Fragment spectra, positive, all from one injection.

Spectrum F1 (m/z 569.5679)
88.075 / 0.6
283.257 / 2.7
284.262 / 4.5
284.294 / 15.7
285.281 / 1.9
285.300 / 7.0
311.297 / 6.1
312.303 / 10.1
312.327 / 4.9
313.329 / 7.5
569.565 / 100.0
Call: Composition C36H74NO3+; not identified further. Likely class: Fatty Acyls. What was isolated is the M+1 isotope of that ion. Eluted at 35.9 min.

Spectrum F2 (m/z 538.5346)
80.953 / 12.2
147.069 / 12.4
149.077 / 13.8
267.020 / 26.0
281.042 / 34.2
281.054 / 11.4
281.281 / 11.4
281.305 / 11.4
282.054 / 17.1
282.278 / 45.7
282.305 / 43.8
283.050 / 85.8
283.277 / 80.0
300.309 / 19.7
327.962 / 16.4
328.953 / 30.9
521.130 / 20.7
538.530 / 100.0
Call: Ion formula probably C34H69N2O2+. What was isolated is the M+1 isotope of that ion. Eluted at 36.1 min.

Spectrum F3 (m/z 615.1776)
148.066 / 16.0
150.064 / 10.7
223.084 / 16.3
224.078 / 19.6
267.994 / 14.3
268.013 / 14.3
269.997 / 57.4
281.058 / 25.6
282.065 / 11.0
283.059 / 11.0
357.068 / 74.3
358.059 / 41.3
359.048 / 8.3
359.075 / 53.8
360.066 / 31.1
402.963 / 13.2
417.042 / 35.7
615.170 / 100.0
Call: Tentative formulas, best first: C27H32N2NaO13+ (94% of fragment height). Eluted at 36.1 min.

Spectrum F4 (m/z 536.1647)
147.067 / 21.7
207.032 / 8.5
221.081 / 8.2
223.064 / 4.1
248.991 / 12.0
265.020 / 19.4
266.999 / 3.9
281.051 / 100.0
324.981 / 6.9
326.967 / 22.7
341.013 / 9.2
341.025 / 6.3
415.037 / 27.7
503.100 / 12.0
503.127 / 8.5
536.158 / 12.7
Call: Likely siloxane background ion. Eluted at 36.1 min.

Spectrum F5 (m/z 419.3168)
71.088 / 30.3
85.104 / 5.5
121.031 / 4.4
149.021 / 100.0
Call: C26H43O4+; most likely C26H42O4 as [M+H]+. No structure assigned. Much of the strong signal is not assigned to this ion. Eluted at 36.1 min.

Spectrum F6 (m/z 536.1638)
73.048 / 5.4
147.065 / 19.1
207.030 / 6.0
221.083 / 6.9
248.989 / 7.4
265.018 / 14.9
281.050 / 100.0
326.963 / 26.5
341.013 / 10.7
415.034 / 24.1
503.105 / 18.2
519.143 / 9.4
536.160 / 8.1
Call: Likely siloxane background ion. Eluted at 36.2 min.

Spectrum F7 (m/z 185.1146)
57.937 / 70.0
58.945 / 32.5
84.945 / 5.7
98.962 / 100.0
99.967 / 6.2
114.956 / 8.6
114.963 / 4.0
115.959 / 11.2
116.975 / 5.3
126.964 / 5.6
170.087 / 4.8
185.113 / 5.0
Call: Likely inorganic or metal-containing ion. Eluted at 36.2 min.

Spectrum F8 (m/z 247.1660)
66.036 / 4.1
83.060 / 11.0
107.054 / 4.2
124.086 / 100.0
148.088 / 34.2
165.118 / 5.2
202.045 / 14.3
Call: Ion formula probably C12H19N6+. The call may need more than this one scan. Eluted at 36.2 min.

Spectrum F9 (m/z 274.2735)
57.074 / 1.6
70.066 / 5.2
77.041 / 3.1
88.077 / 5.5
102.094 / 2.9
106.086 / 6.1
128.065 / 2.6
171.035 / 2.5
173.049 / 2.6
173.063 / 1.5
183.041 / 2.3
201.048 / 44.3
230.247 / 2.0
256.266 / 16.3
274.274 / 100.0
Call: C16H36NO2+; most likely C16H32O2 as [M+NH4]+. No structure assigned. Eluted at 36.2 min.

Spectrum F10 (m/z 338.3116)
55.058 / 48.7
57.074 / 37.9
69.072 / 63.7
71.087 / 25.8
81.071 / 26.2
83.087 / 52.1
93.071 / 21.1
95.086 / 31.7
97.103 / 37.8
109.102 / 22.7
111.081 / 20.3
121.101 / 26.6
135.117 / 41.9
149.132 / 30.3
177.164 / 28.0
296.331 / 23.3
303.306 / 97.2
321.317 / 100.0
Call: Low-mass fragments fit 135.117 C10H15+, 121.101 C9H13+, 111.081 C7H11O+, 109.102 C8H13+, 95.086 C7H11+, 83.087 C6H11+. Eluted at 36.4 min.

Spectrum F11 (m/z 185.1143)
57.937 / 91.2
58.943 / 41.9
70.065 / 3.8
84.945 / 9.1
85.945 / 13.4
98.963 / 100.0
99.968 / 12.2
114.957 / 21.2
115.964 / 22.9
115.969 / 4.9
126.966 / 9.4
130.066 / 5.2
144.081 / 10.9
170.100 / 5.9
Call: Likely inorganic or metal-containing ion. Eluted at 36.6 min.

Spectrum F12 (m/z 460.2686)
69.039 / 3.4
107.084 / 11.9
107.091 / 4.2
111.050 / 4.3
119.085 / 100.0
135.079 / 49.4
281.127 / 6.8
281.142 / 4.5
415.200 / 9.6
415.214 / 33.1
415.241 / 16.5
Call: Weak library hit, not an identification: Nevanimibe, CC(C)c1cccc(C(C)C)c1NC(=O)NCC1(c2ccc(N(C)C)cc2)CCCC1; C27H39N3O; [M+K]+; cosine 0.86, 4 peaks. Neutral losses: C2H7N to 415.214. Eluted at 36.6 min.

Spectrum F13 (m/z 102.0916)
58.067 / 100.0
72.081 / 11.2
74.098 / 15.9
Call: Ion formula probably C5H12NO+. The call may need more than this one scan. Much of the strong signal is not assigned to this ion. Eluted at 36.7 min.

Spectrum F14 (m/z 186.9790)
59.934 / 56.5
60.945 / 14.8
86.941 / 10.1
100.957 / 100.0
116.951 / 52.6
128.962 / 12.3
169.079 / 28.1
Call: Likely inorganic or metal-containing ion. Eluted at 36.7 min.

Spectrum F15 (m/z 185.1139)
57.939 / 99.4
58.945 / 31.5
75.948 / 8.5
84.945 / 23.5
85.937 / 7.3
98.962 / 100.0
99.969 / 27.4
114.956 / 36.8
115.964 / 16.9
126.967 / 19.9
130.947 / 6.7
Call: Likely inorganic or metal-containing ion. Eluted at 36.7 min.

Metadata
Source given for the study: vinegar
Acquired on: Agilent 5977B,  TripleTOF5600
Sample metadata: material: commercial vinegar
Dataset: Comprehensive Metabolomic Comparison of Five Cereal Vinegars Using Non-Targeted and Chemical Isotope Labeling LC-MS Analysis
Keywords: GC-MS, LC-MS
